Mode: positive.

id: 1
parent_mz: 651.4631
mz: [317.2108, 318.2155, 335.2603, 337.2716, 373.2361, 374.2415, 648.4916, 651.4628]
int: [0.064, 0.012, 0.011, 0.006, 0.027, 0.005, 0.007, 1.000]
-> Ion C39H64NaO6+, likely [M+Na]+ of C39H64O6; structure open. Confidence 0.75. Retention 615 s.
Fragment ions: m/z 335.2603 C21H35O3+; m/z 337.2716 C19H38NaO3+; m/z 373.2361 C21H34NaO4+; m/z 651.4628 C39H64NaO6+ (precursor)

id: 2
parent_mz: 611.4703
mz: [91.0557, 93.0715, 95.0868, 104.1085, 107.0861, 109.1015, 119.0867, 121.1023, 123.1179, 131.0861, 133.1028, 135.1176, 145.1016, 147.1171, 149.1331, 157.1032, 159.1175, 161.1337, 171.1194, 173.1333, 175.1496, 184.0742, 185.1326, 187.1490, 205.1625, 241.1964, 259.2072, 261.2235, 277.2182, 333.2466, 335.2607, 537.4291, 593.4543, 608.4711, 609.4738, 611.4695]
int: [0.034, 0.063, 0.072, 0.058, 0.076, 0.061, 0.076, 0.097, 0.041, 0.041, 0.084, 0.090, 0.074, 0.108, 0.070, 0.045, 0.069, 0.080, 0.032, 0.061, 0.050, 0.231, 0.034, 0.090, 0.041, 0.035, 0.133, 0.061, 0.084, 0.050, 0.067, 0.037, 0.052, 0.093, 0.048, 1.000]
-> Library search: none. No formula scored well. Small ions: 173.1333 C13H17+, 161.1337 C12H17+, 159.1175 C12H15+, 149.1331 C11H17+, 147.1171 C11H15+, 145.1016 C11H13+, 135.1176 C10H15+, 131.0861 C10H11+, 123.1179 C9H15+, 121.1023 C9H13+, 119.0867 C9H11+, 109.1015 C8H13+, 107.0861 C8H11+. Retention 615 s.

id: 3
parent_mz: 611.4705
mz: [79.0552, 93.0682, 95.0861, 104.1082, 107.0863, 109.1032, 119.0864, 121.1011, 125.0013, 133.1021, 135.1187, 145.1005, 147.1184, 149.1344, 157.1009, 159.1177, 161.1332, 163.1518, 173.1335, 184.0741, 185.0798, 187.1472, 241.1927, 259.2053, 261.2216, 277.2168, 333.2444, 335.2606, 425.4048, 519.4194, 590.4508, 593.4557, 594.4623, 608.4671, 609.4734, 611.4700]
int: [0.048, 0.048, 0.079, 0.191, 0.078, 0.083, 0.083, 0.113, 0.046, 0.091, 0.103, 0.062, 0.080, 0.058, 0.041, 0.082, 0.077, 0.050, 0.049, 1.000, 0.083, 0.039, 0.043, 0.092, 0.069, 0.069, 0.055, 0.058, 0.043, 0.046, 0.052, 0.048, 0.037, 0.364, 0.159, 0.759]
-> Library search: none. No formula scored well. Small ions: 161.1332 C12H17+, 159.1177 C12H15+, 133.1021 C10H13+, 121.1011 C9H13+, 119.0864 C9H11+, 107.0863 C8H11+, 95.0861 C7H11+. Retention 617 s.

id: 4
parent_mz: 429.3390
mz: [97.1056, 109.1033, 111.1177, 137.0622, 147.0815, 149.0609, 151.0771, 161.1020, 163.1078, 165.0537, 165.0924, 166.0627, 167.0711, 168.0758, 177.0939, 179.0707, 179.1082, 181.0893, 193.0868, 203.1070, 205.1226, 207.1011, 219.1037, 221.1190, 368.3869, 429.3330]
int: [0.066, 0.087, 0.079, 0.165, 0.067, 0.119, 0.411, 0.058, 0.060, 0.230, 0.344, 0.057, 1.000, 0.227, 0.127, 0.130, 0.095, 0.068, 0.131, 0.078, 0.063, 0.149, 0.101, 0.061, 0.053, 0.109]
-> The ion is C28H45O3+. Class: Prenol lipids. This scan alone may not settle the call. Confidence 0.96. Retention 620 s.
Fragment ions: m/z 111.1177 C8H15+; m/z 147.0815 C10H11O+; m/z 149.0609 C9H9O2+; m/z 165.0924 C10H13O2+; m/z 167.0711 C9H11O3+; m/z 179.0707 C10H11O3+; m/z 179.1082 C11H15O2+; m/z 193.0868 C11H13O3+; m/z 203.1070 C13H15O2+; m/z 205.1226 C13H17O2+; m/z 221.1190 C13H17O3+; m/z 429.3330 C28H45O3+ (precursor)

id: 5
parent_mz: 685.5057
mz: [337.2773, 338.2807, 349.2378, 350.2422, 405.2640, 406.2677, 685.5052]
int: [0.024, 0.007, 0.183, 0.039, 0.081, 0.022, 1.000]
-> Ion C40H70NaO7+, likely [M+Na]+ of C40H70O7; structure open. Confidence 0.89. Retention 621 s.

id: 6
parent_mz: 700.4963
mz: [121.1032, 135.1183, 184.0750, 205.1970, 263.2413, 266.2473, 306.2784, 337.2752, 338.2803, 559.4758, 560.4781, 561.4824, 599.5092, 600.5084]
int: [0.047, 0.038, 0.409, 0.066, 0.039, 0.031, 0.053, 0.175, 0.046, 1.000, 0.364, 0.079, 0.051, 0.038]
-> Tentative composition C38H71NO8P+. This scan alone may not settle the call. Confidence 0.74. Retention 625 s.
Fragment ions: m/z 337.2752 C21H37O3+; m/z 559.4758 C36H63O4+

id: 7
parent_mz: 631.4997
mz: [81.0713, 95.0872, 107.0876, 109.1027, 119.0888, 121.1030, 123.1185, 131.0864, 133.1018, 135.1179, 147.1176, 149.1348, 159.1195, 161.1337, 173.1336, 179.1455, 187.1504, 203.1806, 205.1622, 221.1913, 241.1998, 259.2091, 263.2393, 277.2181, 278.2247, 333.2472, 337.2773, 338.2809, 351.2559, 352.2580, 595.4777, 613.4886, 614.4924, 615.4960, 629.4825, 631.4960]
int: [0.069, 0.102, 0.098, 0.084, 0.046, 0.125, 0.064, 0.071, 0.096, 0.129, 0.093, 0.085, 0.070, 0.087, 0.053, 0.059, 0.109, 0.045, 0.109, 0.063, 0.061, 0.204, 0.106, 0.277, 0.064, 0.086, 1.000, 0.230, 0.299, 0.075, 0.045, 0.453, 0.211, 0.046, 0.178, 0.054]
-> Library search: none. No formula scored well. Mass differences fit H2O to 613.4886. Small ions: 173.1336 C13H17+, 161.1337 C12H17+, 147.1176 C11H15+, 135.1179 C10H15+, 133.1018 C10H13+, 131.0864 C10H11+. Retention 633 s.

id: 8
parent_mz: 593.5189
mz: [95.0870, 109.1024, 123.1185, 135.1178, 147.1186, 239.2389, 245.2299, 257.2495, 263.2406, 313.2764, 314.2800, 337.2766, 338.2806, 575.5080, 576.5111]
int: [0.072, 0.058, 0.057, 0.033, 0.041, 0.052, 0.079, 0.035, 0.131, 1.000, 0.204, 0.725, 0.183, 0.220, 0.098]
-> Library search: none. Formula candidates: C36H70N2O2P+ (57% of fragment height). Mass differences fit H2O to 575.5080. Retention 637 s.

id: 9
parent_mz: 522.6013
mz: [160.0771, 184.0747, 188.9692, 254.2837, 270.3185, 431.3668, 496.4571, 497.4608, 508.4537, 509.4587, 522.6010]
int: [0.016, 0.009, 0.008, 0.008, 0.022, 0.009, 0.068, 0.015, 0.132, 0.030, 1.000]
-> Tentative composition C36H76N+. This scan alone may not settle the call. Retention 642 s.

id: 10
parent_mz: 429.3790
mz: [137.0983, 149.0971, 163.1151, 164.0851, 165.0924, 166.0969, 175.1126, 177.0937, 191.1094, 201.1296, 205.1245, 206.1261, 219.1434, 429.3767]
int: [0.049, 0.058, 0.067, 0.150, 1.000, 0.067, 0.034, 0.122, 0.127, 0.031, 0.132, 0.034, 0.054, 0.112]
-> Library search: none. No formula scored well. Small ions: 165.0924 C10H13O2+, 149.0971 C10H13O+. Retention 668 s.

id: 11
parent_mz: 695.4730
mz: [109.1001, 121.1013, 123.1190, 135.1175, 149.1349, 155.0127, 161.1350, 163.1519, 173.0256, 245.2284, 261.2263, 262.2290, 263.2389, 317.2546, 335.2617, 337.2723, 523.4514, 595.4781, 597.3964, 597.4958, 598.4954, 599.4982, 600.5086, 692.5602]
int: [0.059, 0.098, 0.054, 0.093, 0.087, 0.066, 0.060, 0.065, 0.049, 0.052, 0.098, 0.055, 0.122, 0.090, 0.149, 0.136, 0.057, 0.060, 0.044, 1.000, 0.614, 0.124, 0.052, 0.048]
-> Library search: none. No formula scored well. Mass differences fit H3PO4 to 597.4958. Small ions: 135.1175 C10H15+, 121.1013 C9H13+. Retention 669 s.

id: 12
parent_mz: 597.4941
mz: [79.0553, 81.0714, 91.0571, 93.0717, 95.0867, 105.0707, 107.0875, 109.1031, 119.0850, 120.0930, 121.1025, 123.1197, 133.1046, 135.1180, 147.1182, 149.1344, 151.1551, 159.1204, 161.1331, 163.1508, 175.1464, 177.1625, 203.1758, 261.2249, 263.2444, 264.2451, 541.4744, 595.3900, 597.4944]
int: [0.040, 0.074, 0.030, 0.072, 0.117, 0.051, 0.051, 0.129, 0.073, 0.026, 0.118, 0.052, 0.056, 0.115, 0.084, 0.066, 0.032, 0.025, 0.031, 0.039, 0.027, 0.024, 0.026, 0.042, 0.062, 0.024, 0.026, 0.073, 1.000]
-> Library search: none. No formula scored well. Small ions: 161.1331 C12H17+, 135.1180 C10H15+, 105.0707 C8H9+, 95.0867 C7H11+, 79.0553 C6H7+. Retention 670 s.

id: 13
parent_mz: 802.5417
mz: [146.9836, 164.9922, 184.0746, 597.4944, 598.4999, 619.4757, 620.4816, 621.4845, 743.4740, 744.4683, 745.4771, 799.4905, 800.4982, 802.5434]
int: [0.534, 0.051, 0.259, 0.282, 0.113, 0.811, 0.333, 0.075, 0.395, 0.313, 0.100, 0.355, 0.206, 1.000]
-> Lipid PC 36:5 (C44H78NO8P, [M+Na]+); chains and positions are not fixed. Retention 683 s.

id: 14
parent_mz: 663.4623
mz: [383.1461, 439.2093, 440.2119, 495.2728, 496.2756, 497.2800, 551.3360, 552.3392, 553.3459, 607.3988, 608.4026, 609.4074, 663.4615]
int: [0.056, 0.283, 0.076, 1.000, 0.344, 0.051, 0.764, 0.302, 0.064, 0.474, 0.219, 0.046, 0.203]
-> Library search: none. Formula candidates: C35H68O9P+ (55% of fragment height). Mass differences fit C4H8 to 607.3988. Retention 708 s.

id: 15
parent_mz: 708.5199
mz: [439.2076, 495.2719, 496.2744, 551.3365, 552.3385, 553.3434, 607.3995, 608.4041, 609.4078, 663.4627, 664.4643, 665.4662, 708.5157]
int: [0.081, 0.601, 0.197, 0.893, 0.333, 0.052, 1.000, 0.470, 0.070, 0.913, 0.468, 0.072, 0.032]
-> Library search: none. Formula candidates: C37H75NO9P+ (60% of fragment height). Mass differences fit C2H7N to 663.4627. Retention 709 s.

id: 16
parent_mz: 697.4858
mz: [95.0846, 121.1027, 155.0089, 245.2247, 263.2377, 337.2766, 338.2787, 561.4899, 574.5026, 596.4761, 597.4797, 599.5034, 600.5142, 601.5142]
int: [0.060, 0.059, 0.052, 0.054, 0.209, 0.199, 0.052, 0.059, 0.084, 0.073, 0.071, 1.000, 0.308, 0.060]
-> Tentatively the lipid PA 36:4 (C39H69O8P, [M+H]+). Confidence 0.51. Retention 778 s.
Fragment ions: m/z 263.2377 C18H31O+; m/z 337.2766 C21H37O3+; m/z 561.4899 C36H65O4+; m/z 599.5034 C39H67O4+ loss of H3PO4; m/z 600.5142 C39H68O4+•

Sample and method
Source given for the study: food metagenome
MS platform: maXis
Run details: method: C18 reverse phase UHPLC, ESI positive, Bruker maXis impact HD; setting: solid material, frozen; extract: ethanol-water (19:1); material: Walnuts; food category: food_source_plant
Project: GFOP - Food - Beverage - Data set 1
Accession: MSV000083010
